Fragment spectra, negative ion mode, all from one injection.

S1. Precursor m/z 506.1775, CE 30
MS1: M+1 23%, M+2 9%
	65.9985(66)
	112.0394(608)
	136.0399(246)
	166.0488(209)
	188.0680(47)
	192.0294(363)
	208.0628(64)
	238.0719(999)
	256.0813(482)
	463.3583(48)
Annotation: Formula candidates: C23H28N3O10- 0.11. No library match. RT 0.6 min.

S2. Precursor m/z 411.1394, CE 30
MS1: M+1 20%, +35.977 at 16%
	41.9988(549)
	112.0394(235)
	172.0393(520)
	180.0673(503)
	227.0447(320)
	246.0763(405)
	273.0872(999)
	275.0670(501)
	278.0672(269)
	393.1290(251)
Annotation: Precursor loses H2O to 393.1290. Formula candidates: C22H23N2O4S- 0.09. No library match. RT 0.7 min.

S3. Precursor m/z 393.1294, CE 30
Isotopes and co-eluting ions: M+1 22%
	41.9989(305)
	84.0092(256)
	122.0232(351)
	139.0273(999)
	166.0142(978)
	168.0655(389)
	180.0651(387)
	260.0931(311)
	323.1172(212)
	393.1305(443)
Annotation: By mass alone: 84.0092 C3H2NO2-. Formula candidates: C18H21N2O8- 0.57. If right, neutral C18H22N2O8, [M-H]-. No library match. RT 0.7 min.

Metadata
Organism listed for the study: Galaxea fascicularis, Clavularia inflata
Instrument: ABI Sciex 6600 TripleTOF
Treatment: control (27 °C)
Method: HILIC, negative mode
Time: 72 h
Material: whole coral holobiont
This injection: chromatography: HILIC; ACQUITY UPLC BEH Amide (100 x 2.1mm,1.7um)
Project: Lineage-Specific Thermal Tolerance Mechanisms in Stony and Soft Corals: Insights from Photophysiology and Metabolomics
